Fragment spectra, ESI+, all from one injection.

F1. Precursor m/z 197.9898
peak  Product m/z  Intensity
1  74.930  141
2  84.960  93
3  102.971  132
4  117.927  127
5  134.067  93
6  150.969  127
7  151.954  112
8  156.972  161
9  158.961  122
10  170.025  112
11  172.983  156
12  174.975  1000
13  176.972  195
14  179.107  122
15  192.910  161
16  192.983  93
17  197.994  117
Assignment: Likely inorganic or metal-containing ion. A better scan would help confirm this. (p = 0.78). Elutes at 9.8 min.

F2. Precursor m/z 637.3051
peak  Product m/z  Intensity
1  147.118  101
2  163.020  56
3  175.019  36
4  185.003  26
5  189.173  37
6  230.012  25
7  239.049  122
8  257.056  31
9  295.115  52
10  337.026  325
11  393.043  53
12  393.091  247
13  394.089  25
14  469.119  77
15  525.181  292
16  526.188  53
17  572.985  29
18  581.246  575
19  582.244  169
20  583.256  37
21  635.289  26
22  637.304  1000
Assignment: Tentative composition C33H51O8P2+. (p = 0.58). Elutes at 10.0 min.
Candidates for C33H50O8P2 [M+H]+, with the chance of each: 0.47 CC(C)(C)c1ccc(OP2(=O)OCC3(CO2)COP(=O)(Oc2ccc(C(C)(C)C)cc2C(C)(C)C)OC3)c(C(C)(C)C)c1; 0.53 not listed
Peak formulas, by exact mass: 147.118 = C11H15+; 257.056 = C11H14O5P+; 469.119 = C21H27O8P2+; 525.181 = C25H35O8P2+; 581.246 = C29H43O8P2+; 583.256 = C29H45O8P2+; 637.304 = C33H51O8P2+ (precursor)

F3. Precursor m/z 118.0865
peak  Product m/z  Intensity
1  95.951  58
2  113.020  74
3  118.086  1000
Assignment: The ion is C5H12NO2+. A better scan would help confirm this. Elutes at 10.0 min.

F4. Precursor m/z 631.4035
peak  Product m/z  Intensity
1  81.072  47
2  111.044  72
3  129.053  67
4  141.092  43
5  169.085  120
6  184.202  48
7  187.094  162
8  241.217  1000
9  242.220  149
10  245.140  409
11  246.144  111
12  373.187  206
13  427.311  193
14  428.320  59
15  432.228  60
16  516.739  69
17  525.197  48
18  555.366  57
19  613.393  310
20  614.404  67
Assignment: C33H59O11+; most likely C33H58O11 as [M+H]+. No structure assigned. This ion alone may not settle the call. (p = 0.76). Elutes at 10.0 min.
Peak formulas, by exact mass: 111.044 = C6H7O2+; 141.092 = C8H13O2+; 169.085 = C9H13O3+; 241.217 = C15H29O2+; 245.140 = C12H21O5+; 373.187 = C18H29O8+; 613.393 = C33H57O10+

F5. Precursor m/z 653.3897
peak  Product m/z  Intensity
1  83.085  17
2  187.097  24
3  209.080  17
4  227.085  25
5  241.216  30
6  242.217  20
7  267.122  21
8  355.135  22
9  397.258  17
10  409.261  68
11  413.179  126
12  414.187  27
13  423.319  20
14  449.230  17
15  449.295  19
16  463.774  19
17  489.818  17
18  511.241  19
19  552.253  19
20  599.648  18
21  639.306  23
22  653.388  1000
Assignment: C33H58NaO11+; most likely C33H58O11 as [M+Na]+. No structure assigned. A better scan would help confirm this. (p = 0.76). Elutes at 10.0 min.
Peak formulas, by exact mass: 83.085 = C6H11+; 187.097 = C9H15O4+; 209.080 = C11H13O4+; 241.216 = C15H29O2+; 409.261 = C23H37O6+; 653.388 = C33H58NaO11+ (precursor)

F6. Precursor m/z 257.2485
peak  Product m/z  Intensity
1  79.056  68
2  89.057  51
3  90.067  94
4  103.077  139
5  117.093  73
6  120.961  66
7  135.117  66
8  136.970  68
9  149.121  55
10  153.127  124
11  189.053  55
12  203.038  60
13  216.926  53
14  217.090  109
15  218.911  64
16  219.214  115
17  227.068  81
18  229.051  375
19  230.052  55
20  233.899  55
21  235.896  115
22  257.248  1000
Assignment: Tentative composition C16H33O2+. A better scan would help confirm this. Elutes at 10.0 min.

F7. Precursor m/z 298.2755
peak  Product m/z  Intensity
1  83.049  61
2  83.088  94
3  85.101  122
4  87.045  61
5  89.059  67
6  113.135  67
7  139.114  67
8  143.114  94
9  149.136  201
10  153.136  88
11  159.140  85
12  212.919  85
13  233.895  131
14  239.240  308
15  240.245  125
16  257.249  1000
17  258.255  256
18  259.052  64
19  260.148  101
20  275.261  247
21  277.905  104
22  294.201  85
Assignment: Tentative composition C18H36NO2+. Elutes at 10.1 min.

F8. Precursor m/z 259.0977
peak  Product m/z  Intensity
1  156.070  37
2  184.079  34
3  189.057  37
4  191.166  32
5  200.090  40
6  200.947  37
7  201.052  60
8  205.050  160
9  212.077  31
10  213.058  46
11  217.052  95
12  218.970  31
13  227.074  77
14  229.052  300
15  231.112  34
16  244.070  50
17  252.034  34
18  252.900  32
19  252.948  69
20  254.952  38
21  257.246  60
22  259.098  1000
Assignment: Tentative composition C15H15O4+. Elutes at 10.1 min.

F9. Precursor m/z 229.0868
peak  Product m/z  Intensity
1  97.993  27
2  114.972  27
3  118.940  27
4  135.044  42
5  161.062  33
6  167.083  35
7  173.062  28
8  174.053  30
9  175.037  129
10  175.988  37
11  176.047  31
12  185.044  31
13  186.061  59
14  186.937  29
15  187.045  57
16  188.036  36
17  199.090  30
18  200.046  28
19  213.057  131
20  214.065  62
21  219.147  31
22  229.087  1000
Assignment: Tentative composition C14H13O3+. Elutes at 10.1 min.

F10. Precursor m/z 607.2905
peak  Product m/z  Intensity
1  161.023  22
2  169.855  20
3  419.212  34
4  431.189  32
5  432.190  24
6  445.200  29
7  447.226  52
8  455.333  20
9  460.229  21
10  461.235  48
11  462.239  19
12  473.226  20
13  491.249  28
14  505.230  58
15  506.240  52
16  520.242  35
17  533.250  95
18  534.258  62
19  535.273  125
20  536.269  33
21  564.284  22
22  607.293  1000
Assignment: C36H39N4O5+; most likely C36H38N4O5 as [M+H]+. No structure assigned. A better scan would help confirm this. (p = 0.76). Elutes at 10.2 min.
Peak formulas, by exact mass: 161.023 = C9H5O3+; 419.212 = C29H27N2O+; 431.189 = C28H23N4O+; 432.190 = C25H26N3O4+; 447.226 = C27H31N2O4+; 460.229 = C32H30NO2+; 461.235 = C30H29N4O+; 473.226 = C32H29N2O2+; 491.249 = C29H35N2O5+; 506.240 = C32H32N3O3+; 533.250 = C33H33N4O3+; 535.273 = C33H35N4O3+; 564.284 = C35H38N3O4+; 607.293 = C36H39N4O5+ (precursor)

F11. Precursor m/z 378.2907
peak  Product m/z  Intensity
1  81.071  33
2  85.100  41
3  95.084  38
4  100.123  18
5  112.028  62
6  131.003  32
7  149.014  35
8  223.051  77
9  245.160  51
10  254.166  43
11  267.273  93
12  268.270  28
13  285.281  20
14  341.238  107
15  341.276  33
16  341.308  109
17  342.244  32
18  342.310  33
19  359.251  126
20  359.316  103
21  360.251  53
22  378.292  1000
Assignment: Small ions: 85.100 C6H13+, 81.071 C6H9+. Elutes at 10.4 min.

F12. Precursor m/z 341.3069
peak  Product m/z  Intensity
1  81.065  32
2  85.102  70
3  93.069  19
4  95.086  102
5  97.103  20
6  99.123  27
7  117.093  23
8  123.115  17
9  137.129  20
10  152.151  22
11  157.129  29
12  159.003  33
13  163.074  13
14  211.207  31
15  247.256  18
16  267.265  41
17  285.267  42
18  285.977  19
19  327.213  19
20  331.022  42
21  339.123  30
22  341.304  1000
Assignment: Tentative composition C21H41O3+. A better scan would help confirm this. Elutes at 10.4 min.

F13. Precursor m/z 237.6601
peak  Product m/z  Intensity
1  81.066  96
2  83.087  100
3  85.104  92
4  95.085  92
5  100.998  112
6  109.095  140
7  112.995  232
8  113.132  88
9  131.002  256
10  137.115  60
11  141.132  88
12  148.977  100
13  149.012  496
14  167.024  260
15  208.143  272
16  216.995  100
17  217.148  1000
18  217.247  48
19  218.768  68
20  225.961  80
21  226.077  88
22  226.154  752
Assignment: Unassigned. Elutes at 10.4 min.

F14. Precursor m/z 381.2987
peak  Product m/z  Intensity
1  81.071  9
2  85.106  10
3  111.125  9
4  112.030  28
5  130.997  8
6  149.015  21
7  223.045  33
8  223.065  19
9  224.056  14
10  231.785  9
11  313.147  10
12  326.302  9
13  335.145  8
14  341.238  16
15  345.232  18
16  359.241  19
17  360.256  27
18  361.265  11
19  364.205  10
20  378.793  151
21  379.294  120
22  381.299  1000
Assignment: The ion is C21H42NaO4+. This ion alone may not settle the call. Elutes at 10.4 min.

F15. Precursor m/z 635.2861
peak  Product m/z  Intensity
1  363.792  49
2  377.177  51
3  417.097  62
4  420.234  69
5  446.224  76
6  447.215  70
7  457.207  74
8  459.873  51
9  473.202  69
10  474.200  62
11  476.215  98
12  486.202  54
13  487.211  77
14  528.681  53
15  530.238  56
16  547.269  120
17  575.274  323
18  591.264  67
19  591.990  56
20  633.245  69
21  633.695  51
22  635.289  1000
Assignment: Tentative composition C34H44NaO10+. A better scan would help confirm this. Elutes at 10.5 min.

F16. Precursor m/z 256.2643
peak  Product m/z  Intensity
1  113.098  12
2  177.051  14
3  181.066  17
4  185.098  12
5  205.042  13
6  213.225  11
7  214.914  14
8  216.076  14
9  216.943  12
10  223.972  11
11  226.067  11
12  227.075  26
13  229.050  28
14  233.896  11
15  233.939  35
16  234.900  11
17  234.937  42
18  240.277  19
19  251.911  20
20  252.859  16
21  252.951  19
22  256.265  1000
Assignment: Tentative composition C16H34NO+. A better scan would help confirm this. Elutes at 10.5 min.

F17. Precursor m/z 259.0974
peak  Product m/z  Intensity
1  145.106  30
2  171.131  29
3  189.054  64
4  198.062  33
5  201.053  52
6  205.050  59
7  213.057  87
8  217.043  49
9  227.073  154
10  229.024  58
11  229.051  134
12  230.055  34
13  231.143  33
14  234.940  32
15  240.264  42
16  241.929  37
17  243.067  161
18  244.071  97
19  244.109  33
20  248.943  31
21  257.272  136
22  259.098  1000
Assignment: Tentative composition C15H15O4+. Elutes at 10.5 min.

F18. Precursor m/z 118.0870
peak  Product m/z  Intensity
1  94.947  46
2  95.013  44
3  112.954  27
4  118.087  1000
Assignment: Tentative composition C5H12NO2+. Elutes at 10.5 min.

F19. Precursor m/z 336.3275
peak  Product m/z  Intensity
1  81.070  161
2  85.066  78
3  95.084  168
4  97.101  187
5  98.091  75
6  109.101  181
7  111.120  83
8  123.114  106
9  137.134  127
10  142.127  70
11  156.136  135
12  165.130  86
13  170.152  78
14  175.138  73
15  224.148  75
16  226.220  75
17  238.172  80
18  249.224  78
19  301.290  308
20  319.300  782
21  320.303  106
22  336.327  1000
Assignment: Tentative composition C22H42NO+. (p = 0.83). Elutes at 10.6 min.
Peak formulas, by exact mass: 81.070 = C6H9+; 85.066 = C5H9O+; 95.084 = C7H11+; 97.101 = C7H13+; 109.101 = C8H13+; 137.134 = C10H17+; 170.152 = C10H20NO+; 301.290 = C22H37+; 319.300 = C22H39O+; 336.327 = C22H42NO+ (precursor)

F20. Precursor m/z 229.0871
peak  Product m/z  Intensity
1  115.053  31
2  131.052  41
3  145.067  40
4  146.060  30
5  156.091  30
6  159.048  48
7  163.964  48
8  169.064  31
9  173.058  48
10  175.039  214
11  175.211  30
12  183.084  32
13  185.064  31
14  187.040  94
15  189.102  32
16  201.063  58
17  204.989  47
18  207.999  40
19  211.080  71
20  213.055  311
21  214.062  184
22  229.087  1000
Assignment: C14H13O3+; most likely C14H12O3 as [M+H]+. No structure assigned. (p = 0.71). Elutes at 10.7 min.
Candidates, with the chance of each: 0.13 Seselin, CC1(C)C=Cc2c(ccc3ccc(=O)oc23)O1 as [M+H]+; 0.06 Marmesin, CC(C)(O)C1Cc2cc3ccc(=O)oc3cc2O1 as [M+H-H2O]+; 0.04 2-prop-1-en-2-yl-2,3-dihydrofuro[2,3-g]chromen-6-one, C=C(C)C1Cc2cc3oc(=O)ccc3cc2O1 as [M+H]+; 0.77 not listed
Peak formulas, by exact mass: 115.053 = C9H7+; 169.064 = C12H9O+; 173.058 = C11H9O2+; 175.039 = C10H7O3+; 187.040 = C11H7O3+; 213.055 = C13H9O3+; 229.087 = C14H13O3+ (precursor)

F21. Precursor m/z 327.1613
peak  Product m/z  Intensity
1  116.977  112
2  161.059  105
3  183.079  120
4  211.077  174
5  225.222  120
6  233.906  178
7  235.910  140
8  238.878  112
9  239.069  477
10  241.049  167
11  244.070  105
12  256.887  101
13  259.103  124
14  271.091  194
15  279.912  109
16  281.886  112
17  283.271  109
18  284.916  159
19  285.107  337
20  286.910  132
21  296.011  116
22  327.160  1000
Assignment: The ion is C20H23O4+. A better scan would help confirm this. Much of the strong signal is not assigned to this ion. Elutes at 10.7 min.

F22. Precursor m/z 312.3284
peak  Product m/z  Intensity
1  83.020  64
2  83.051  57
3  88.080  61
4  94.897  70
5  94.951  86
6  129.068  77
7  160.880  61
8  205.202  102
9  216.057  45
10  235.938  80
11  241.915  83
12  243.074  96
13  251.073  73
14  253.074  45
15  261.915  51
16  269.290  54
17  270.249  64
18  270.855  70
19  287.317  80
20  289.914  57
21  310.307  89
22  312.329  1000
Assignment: Tentative composition C20H42NO+. A better scan would help confirm this. Elutes at 10.8 min.

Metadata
Organism: Citrus sinensis
Instrument: maXis 4G
Preparation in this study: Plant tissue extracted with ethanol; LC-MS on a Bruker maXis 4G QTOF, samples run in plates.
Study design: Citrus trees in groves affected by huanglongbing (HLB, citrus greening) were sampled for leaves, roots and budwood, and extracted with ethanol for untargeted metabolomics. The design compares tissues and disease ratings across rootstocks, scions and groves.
Health: Survivor
Strain: Hamlin
Material: Budwood
Genotype: rootstock: Swingle
Hlb disease rating: 1
Study: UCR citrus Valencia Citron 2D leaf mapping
